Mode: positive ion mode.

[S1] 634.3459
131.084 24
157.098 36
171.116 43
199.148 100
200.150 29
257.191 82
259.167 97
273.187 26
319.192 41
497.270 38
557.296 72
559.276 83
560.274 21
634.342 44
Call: Fragments with one fitting formula: 171.116 C13H15+. Formula: undetermined. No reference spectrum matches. Elutes at 323 s.

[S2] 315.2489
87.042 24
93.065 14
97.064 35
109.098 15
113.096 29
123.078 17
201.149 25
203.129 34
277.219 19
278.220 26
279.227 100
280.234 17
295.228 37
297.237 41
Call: Ion formula C18H35O4+; adduct and structure open. This scan alone may not settle the call. Elutes at 335 s.

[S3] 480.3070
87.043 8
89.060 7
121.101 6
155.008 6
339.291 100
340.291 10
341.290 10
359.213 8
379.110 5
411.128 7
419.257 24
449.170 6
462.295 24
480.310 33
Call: Ion formula C23H47NO7P+; adduct and structure open. Elutes at 361 s.

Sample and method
Sample origin: Homo sapiens
MS platform: maXis
Study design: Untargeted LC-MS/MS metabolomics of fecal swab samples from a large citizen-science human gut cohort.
Clinical group: unhealthy (not otherwise specified)
Extract: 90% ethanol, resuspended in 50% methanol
Material: feces
Data set: AmericanGut3K dataset
Repository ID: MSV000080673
